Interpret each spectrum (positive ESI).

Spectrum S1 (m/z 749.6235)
749.625:100[precursor] 151.075:47[C9H11O2+] 109.102:14[C8H13+] 149.130:10 191.109:8[C12H15O2+] 393.351:7[C29H45+] 123.113:7 203.111:6 133.094:6 121.102:6
Call: Best ion formula, uncertain: C53H81O2+. Likely class: Prenol lipids. It comes off at 7.8 min. Energy setting: 20.
Possible structures for C53H80O2 [M+H]+ (probability): Plastoquinone, CC(C)=CCCC(C)=CCCC(C)=CCCC(C)=CCCC(C)=CCCC(C)=CCCC(C)=CCCC(C)=CCCC(C)=CCC1=CC(=O)C(C)=C(C)C1=O: 0.38; CC(C)=CCCC(C)=CCCC(C)=CCCC(C)=CCCC(C)=CCCC=C(C)CCC(C)=CCCC(C)=CCCC(C)=CCC1=CC(=O)C(C)=C(C)C1=O: 0.09; not listed: 0.53

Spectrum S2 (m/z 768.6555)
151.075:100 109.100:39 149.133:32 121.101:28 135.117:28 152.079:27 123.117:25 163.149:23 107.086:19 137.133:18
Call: Best ion formula, uncertain: C53H84NO2+. What was isolated is the M+2 isotope of that ion. It comes off at 7.8 min. Energy setting: 20.

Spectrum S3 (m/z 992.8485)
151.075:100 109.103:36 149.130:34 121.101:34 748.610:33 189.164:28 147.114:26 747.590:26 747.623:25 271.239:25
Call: Small ions: 109.103 C8H13+. No confident formula. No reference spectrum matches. It comes off at 9.2 min. Energy setting: 20.

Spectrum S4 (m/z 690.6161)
395.367:100[C29H47+] 297.253:26 133.103:21 109.100:18[C8H13+] 673.557:16 203.174:14 147.116:14[C11H15+] 675.590:13 161.134:13[C12H17+] 135.120:12
Call: Likely the lipid CE 20:4 (C47H76O2, [M+NH4]+). It comes off at 8.6 min. Energy setting: 20.

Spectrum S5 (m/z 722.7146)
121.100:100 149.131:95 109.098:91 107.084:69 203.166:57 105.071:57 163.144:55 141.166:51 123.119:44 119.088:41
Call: No confident formula. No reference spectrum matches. It comes off at 7.6 min. Energy setting: 20.

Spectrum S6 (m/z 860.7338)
429.316:100[C31H41O+] 127.039:56[C6H7O3+] 411.307:55 267.265:51 430.319:46 429.336:23[C28H45O3+] 397.375:21 268.280:18 397.392:16 267.283:16
Call: Best ion formula, uncertain: C53H98NO7+. Likely class: Steroids and steroid derivatives. It comes off at 6.6 min. Energy setting: 20.

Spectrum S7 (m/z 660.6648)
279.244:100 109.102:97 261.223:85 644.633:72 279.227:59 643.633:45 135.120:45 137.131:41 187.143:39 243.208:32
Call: Small ions: 109.102 C8H13+. No confident formula. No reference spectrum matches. It comes off at 9.1 min. Energy setting: 20.

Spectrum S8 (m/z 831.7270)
151.075:100[C9H11O2+] 415.359:81[C28H47O2+] 831.725:76[precursor] 205.124:36[C13H17O2+] 191.103:22 191.113:21 299.129:19[C18H19O4+] 416.360:19 177.094:18 415.333:16[C31H43+]
Call: Best ion formula, uncertain: C56H95O4+. This scan alone may not settle the call. It comes off at 9.3 min. Energy setting: 20.

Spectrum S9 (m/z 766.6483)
151.075:100[C9H11O2+] 109.101:35[C8H13+] 149.133:35[C11H17+] 123.117:28[C9H15+] 135.117:26[C10H15+] 121.101:24 163.148:19[C12H19+] 107.085:18[C8H11+] 137.133:15[C10H17+] 191.106:15[C12H15O2+]
Call: Ion C53H84NO2+, likely [M+NH4]+ of C53H80O2; structure open. It comes off at 7.8 min. Energy setting: 20.
Possible structures for C53H80O2 [M+NH4]+ (probability): Plastoquinone, CC(C)=CCCC(C)=CCCC(C)=CCCC(C)=CCCC(C)=CCCC(C)=CCCC(C)=CCCC(C)=CCCC(C)=CCC1=CC(=O)C(C)=C(C)C1=O: 0.46; CC(C)=CCCC(C)=CCCC(C)=CCCC(C)=CCCC(C)=CCCC=C(C)CCC(C)=CCCC(C)=CCCC(C)=CCC1=CC(=O)C(C)=C(C)C1=O: 0.04; not listed: 0.50

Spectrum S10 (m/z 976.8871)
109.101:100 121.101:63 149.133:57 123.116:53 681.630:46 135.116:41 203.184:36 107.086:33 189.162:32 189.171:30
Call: Small ions: 149.133 C11H17+. No confident formula. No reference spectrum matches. It comes off at 10.2 min. Energy setting: 20.

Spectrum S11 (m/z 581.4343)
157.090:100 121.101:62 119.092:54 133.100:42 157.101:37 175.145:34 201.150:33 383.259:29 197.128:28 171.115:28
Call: Best ion formula, uncertain: C41H57O2+. This scan alone may not settle the call. Some main peaks are unassigned, so the spectrum may be mixed. It comes off at 7.6 min. Energy setting: 20.

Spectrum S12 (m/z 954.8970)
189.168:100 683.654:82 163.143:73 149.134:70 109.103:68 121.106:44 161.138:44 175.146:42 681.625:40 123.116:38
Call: Small ions: 163.143 C7H19N2O2+, 109.103 C8H13+. No confident formula. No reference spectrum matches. It comes off at 10.9 min. Energy setting: 20.

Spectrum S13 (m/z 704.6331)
203.177:100 409.371:98 409.393:64 109.101:48[C8H13+] 177.163:46[C13H21+] 410.385:43 191.182:43 163.148:34[C12H19+] 123.117:34[C9H15+] 149.130:30
Call: The ion is C48H82NO2+. This scan alone may not settle the call. It comes off at 8.7 min. Energy setting: 20.

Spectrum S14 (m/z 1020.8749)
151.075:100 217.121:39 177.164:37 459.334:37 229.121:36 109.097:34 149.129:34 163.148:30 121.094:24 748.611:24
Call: No confident formula. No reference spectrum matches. It comes off at 9.7 min. Energy setting: 20.

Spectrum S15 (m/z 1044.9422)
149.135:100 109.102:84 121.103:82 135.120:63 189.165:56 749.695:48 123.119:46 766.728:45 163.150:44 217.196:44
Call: Small ions: 109.102 C8H13+. No confident formula. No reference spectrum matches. It comes off at 10.9 min. Energy setting: 20.

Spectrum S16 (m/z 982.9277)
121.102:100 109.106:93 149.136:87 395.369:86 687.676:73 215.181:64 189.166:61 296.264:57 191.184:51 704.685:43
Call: No confident formula. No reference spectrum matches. It comes off at 11.2 min. Energy setting: 20.

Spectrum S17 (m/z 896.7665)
599.493:100 597.485:70[C39H65O4+] 601.513:54[C39H69O4+] 598.484:41[C38H64NO4+] 600.507:35 896.761:27[precursor] 879.739:26[C57H99O6+ (loss of NH3)] 602.529:16 265.244:15 602.492:12
Call: Best ion formula, uncertain: C57H102NO6+. Likely class: Glycerolipids. This scan alone may not settle the call. It comes off at 8.0 min. Energy setting: 20.

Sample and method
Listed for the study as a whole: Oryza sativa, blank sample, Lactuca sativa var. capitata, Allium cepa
Instrument: Waters Xevo G2 Q-Tof
Run details: tissue: leaf, stem; cultivar: Tsurunashiyakko; organism: Cucurbita maxima; growth med: soil (promix and vermiculite)
Dataset: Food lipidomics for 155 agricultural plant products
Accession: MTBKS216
